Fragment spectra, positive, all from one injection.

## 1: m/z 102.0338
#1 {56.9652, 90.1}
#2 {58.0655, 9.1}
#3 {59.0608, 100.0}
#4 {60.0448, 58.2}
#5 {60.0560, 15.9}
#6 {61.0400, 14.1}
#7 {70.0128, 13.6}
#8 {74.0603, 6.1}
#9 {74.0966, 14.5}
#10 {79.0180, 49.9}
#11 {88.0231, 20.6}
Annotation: Not annotated. It comes off at 4.5 min.

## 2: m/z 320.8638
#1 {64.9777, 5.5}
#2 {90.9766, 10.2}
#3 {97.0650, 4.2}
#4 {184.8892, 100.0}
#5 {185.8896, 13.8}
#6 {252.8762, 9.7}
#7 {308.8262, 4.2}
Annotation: Likely inorganic or metal-containing ion. It comes off at 6.0 min.

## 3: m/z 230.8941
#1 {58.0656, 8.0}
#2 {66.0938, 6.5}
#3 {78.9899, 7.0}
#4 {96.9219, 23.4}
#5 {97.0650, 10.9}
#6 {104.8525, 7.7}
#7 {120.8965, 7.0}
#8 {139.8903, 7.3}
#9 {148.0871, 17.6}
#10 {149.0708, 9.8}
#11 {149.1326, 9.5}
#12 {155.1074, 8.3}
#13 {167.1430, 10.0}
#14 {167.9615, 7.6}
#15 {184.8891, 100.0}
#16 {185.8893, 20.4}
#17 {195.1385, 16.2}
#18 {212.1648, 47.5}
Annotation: Neutral losses: CH2O2 to 184.8891. It comes off at 6.7 min.

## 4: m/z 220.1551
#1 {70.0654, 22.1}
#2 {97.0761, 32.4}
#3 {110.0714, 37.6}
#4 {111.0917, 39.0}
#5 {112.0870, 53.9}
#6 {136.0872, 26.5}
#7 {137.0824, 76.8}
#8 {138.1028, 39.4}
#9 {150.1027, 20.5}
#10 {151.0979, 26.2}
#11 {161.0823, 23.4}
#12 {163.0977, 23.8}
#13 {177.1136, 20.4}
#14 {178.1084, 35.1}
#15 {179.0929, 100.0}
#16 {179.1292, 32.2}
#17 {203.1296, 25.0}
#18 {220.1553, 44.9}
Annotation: Tentative composition C11H18N5+. It comes off at 7.8 min.
Peak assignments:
- m/z 70.0654 C4H8N+
- m/z 97.0761 C5H9N2+
- m/z 110.0714 C5H8N3+
- m/z 111.0917 C6H11N2+
- m/z 112.0870 C5H10N3+
- m/z 136.0872 C7H10N3+ (C4H8N2 lost)
- m/z 137.0824 C6H9N4+ (C5H9N lost)
- m/z 138.1028 C7H12N3+ (C4H6N2 lost)
- m/z 150.1027 C8H12N3+ (C3H6N2 lost)
- m/z 151.0979 C7H11N4+ (C4H7N lost)
- m/z 161.0823 C8H9N4+ (C3H9N lost)
- m/z 163.0977 C8H11N4+ (C3H7N lost)
- m/z 178.1084 C8H12N5+ (C3H6 lost)
- m/z 179.1292 C9H15N4+ (C2H3N lost)
- m/z 203.1296 C11H15N4+ (NH3 lost)
- m/z 220.1553 precursor

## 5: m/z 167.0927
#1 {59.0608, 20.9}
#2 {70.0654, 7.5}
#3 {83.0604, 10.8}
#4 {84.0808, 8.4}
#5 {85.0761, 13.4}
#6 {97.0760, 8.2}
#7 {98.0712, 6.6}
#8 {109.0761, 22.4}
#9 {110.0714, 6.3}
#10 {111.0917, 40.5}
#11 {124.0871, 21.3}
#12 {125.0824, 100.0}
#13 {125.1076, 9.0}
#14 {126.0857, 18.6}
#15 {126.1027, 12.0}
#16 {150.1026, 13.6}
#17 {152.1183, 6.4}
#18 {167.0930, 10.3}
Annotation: Likely formula C7H10N4O ([M+H]+, ion C7H11N4O+). It comes off at 8.2 min.
Possible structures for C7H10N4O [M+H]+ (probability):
- CC(=O)Nc1nc(C)nc(C)n1 (in silico) 9%
- CC(=O)Nc1nnc(C)c(C)n1 (in silico) 5%
- N-(4-amino-2-methylpyrimidin-5-yl)acetamide, CC(=O)Nc1cnc(C)nc1N 4%
- none of these 82%
Peak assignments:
- m/z 59.0608 C2H7N2+
- m/z 70.0654 C4H8N+ (C3H3N3O lost)
- m/z 83.0604 C4H7N2+ (C3H4N2O lost)
- m/z 84.0808 C5H10N+ (C2HN3O lost)
- m/z 85.0761 C4H9N2+ (C3H2N2O lost)
- m/z 97.0760 C5H9N2+ (C2H2N2O lost)
- m/z 98.0712 C4H8N3+ (C3H3NO lost)
- m/z 109.0761 C6H9N2+ (CH2N2O lost)
- m/z 110.0714 C5H8N3+ (C2H3NO lost)
- m/z 111.0917 C6H11N2+ (CN2O lost)
- m/z 124.0871 C6H10N3+ (HNCO lost)
- m/z 125.0824 C5H9N4+ (C2H2O lost)
- m/z 167.0930 precursor

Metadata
MS platform: Q Exactive
This injection: run type: blank
Title: Schizophrenia and aging study
Keywords: Metabolomics, Stool, LC/MS
